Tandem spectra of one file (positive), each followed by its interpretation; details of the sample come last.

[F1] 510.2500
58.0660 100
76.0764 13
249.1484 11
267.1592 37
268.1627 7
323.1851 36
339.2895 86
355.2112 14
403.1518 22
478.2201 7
Small ions: 76.0764 C3H10NO+, 58.0660 C3H8N+. No confident formula. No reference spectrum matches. RT = 9.8 min

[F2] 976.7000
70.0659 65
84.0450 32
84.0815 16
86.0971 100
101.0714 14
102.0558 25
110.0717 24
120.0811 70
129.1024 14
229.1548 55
Small ions: 120.0811 C8H10N+, 110.0717 C5H8N3+, 102.0558 C4H8NO2+, 101.0714 C4H9N2O+, 86.0971 C5H12N+, 84.0815 C5H10N+, 84.0450 C4H6NO+, 70.0659 C4H8N+. Possible markers: 120.0811 (phenylalanine immonium), 110.0717 (histidine immonium), 86.0971 (leucine or isoleucine immonium). No confident formula. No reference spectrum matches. RT = 9.8 min

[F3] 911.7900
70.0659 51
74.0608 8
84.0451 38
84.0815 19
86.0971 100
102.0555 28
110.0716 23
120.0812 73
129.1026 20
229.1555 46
Small ions: 120.0812 C8H10N+, 110.0716 C5H8N3+, 102.0555 C4H8NO2+, 86.0971 C5H12N+, 84.0815 C5H10N+, 84.0451 C4H6NO+, 74.0608 C3H8NO+, 70.0659 C4H8N+. Possible markers: 120.0812 (phenylalanine immonium), 110.0716 (histidine immonium), 86.0971 (leucine or isoleucine immonium). No confident formula. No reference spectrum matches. RT = 9.8 min

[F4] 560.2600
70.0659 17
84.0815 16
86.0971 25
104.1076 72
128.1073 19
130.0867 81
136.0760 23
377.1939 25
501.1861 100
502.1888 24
Small ions: 104.1076 C5H14NO+, 86.0971 C5H12N+, 84.0815 C5H10N+, 70.0659 C4H8N+. Possible markers: 104.1076 (choline), 86.0971 (leucine or isoleucine immonium), 84.0815 (lysine or pipecolate immonium). No confident formula. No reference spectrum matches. RT = 9.8 min

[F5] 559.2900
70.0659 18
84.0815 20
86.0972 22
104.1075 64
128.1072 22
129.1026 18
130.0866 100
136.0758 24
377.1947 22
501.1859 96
Small ions: 104.1075 C5H14NO+, 86.0972 C5H12N+, 84.0815 C5H10N+, 70.0659 C4H8N+. Possible markers: 104.1075 (choline), 86.0972 (leucine or isoleucine immonium), 84.0815 (lysine or pipecolate immonium). No confident formula. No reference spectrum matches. RT = 9.9 min

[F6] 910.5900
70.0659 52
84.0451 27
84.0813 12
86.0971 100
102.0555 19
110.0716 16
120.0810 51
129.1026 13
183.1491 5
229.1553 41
Small ions: 120.0810 C8H10N+, 110.0716 C5H8N3+, 102.0555 C4H8NO2+, 86.0971 C5H12N+, 84.0813 C5H10N+, 84.0451 C4H6NO+, 70.0659 C4H8N+. Possible markers: 120.0810 (phenylalanine immonium), 110.0716 (histidine immonium), 86.0971 (leucine or isoleucine immonium). No confident formula. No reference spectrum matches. RT = 9.8 min

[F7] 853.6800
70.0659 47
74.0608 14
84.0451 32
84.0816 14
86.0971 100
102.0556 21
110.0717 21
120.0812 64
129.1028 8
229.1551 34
Small ions: 129.1028 C6H13N2O+, 120.0812 C8H10N+, 110.0717 C5H8N3+, 102.0556 C4H8NO2+, 86.0971 C5H12N+, 84.0816 C5H10N+, 84.0451 C4H6NO+, 74.0608 C3H8NO+, 70.0659 C4H8N+. Possible markers: 120.0812 (phenylalanine immonium), 110.0717 (histidine immonium), 86.0971 (leucine or isoleucine immonium). No confident formula. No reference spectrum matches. RT = 9.8 min

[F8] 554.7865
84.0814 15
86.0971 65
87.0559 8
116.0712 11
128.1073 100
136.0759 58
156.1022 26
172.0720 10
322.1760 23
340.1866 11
Small ions: 172.0720 C6H10N3O3+, 116.0712 C5H10NO2+, 87.0559 C3H7N2O+, 86.0971 C5H12N+, 84.0814 C5H10N+. Possible markers: 86.0971 (leucine or isoleucine immonium). No confident formula. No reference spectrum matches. RT = 9.8 min

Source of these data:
Sample origin: Nostoc punctiforme
Mass spectrometer: Q Exactive
Study design: Nostoc punctiforme wild type and a pks2 knockout mutant were grown on nitrogen-replete (BG11) and nitrogen-free (BG110) agar. Colonies and surrounding agar were extracted to compare metabolite profiles between mutant and wild type.
Preparation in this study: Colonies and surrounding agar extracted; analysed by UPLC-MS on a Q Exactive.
Strain: ATCC 29133 (PCC 73102)
Extract: colony and surrounding agar
Genotype: wild type
Title: Nostoc punctiforme ATCC 29133
